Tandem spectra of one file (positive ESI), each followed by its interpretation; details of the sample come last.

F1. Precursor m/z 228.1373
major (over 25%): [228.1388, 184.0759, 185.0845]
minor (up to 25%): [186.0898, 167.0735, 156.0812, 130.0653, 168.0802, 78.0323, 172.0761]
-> Tentative formulas, best first: C15H18NO+ (score 0.53, explains 65%). Top candidate: [M+H]+ of C15H17NO. Assuming C15H18NO+: fragment formulas: 184.0759 C12H10NO+, 172.0761 C11H10NO+, 168.0802 C12H10N+, 156.0812 C11H10N+, 130.0653 C9H8N+. Neutral losses: C3H6 to 186.0898. Retention 11.9 min.

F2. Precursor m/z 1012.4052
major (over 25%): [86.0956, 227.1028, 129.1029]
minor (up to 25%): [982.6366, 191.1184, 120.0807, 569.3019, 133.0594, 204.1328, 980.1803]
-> By mass alone: 129.1029 C6H13N2O+, 120.0807 C8H10N+. Retention 11.8 min.

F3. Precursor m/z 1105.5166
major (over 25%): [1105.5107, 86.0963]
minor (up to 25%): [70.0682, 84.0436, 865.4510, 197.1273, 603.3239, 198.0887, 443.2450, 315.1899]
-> By mass alone: 86.0963 C5H12N+. Retention 11.8 min.

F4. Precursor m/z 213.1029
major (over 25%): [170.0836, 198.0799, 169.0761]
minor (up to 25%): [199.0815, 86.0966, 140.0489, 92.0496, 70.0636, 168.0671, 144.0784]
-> [M+H]+ of C13H12N2O; a weak lead is Harmine, COc1ccc2c(c1)[nH]c1c(C)nccc12 or something close to it. Confidence 0.55. Retention 11.8 min.
Chance of each structure for C13H12N2O [M+H]+: Harmine, COc1ccc2c(c1)[nH]c1c(C)nccc12: 0.25; 6-Methoxyharman, COc1ccc2[nH]c3c(C)nccc3c2c1: 0.09; not listed: 0.66
Annotated peaks: 92.0496 C6H6N+; 140.0489 C10H6N+ (loss of C3H7NO); 169.0761 C11H9N2+ (loss of C2H4O); 170.0836 C11H10N2+•; 198.0799 C12H10N2O+•

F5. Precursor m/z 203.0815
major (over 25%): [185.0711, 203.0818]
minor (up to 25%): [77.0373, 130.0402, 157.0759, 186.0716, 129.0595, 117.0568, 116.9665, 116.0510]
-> Likely Vasicinone, O=c1c2ccccc2nc2n1CCC2O (C11H10N2O2, [M+H]+). Likely class: Diazanaphthalenes. A better scan would help confirm this. Confidence 0.83. Retention 11.8 min.
Chance of each structure for C11H10N2O2 [M+H]+: Vasicinone, O=c1c2ccccc2nc2n1CCC2O: 0.83; not listed: 0.17
Annotated peaks: 157.0759 C10H9N2+ (loss of CH2O2); 185.0711 C11H9N2O+ (loss of H2O); 203.0818 precursor

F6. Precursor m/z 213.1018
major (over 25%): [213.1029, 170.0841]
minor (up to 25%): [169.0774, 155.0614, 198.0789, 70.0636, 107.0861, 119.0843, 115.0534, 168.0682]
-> Ion C13H13N2O+, likely [M+H]+ of C13H12N2O; structure open. Retention 11.9 min.

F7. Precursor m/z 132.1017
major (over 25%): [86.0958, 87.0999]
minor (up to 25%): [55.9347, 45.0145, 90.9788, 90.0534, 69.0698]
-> [M+H]+ of C6H13NO2; probably Isoleucine, CCC(C)C(N)C(=O)O or a near isomer. Likely class: Carboxylic acids and derivatives. A better scan would help confirm this. Confidence 0.78. Retention 11.9 min.
Chance of each structure for C6H13NO2 [M+H]+: Isoleucine, CCC(C)C(N)C(=O)O: 0.78; not listed: 0.22
Annotated peaks: 69.0698 C5H9+ (loss of CH5NO2); 86.0958 C5H12N+ (loss of CH2O2)

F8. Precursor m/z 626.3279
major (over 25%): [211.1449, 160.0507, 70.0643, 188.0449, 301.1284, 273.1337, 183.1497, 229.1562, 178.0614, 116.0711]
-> Ion C31H44N7O7+, likely [M+H]+ of C31H43N7O7; structure open. A better scan would help confirm this. Confidence 0.75. Retention 11.8 min.
Annotated peaks: 70.0643 C4H8N+; 116.0711 C5H10NO2+; 160.0507 C8H6N3O+; 178.0614 C8H8N3O2+; 183.1497 C10H19N2O+; 188.0449 C9H6N3O2+; 211.1449 C11H19N2O2+; 229.1562 C11H21N2O3+; 301.1284 C14H21O7+

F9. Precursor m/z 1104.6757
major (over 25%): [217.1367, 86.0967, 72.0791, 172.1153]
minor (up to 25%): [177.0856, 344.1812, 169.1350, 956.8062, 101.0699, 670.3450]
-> By mass alone: 86.0967 C5H12N+. Retention 11.9 min.

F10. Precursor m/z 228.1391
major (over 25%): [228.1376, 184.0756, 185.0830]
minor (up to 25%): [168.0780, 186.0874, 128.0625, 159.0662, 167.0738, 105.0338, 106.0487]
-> Tentative formulas, best first: C15H18NO+ (score 0.88, explains 48%). Top candidate: [M+H]+ of C15H17NO. Assuming C15H18NO+: fragment formulas: 184.0756 C12H10NO+, 105.0338 C7H5O+. Retention 11.9 min.

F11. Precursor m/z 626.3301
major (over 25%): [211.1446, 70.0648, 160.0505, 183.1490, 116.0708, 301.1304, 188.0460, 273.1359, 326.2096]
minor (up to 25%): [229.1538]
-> Ion C31H44N7O7+, likely [M+H]+ of C31H43N7O7; structure open. A better scan would help confirm this. Confidence 0.78. Retention 11.8 min.
Annotated peaks: 70.0648 C4H8N+; 116.0708 C5H10NO2+; 160.0505 C8H6N3O+; 183.1490 C10H19N2O+; 188.0460 C9H6N3O2+; 211.1446 C11H19N2O2+; 273.1359 C14H17N4O2+; 301.1304 C15H17N4O3+

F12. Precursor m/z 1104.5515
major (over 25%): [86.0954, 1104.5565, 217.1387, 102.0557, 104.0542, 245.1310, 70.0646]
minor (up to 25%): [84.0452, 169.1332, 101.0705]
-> By mass alone: 102.0557 C4H8NO2+, 101.0705 C4H9N2O+, 84.0452 C4H6NO+, 70.0646 C4H8N+. Retention 11.9 min.

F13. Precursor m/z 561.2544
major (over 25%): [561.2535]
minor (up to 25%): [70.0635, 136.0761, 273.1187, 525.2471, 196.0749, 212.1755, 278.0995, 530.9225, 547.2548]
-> By mass alone: 136.0761 C8H10NO+. Retention 11.8 min.

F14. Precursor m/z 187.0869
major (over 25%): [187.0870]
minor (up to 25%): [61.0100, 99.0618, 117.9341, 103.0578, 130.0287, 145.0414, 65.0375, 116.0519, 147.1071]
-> Ion formula probably C11H11N2O+. A better scan would help confirm this. Retention 11.8 min.

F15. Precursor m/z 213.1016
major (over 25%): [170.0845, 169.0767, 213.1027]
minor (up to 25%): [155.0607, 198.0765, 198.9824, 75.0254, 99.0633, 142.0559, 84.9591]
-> Ion C13H13N2O+, likely [M+H]+ of C13H12N2O; structure open. A better scan would help confirm this. Confidence 0.88. Retention 11.9 min.
Chance of each structure for C13H12N2O [M+H]+: Harmine, COc1ccc2c(c1)[nH]c1c(C)nccc12: 0.39; 6-Methoxyharman, COc1ccc2[nH]c3c(C)nccc3c2c1: 0.09; not listed: 0.52
Annotated peaks: 155.0607 C10H7N2+ (loss of C3H6O); 169.0767 C11H9N2+ (loss of C2H4O); 170.0845 C11H10N2+•; 213.1027 precursor

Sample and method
Sample origin: Pseudomonas aeruginosa
MS platform: timsTOF Pro
Sample: time: grown to OD600 about 2; strain: isolate F1864; extract: methanol; medium: LB medium; method: reversed-phase C18 LC-MS, ESI positive, timsTOF Pro; material: bacterial cell pellet
Data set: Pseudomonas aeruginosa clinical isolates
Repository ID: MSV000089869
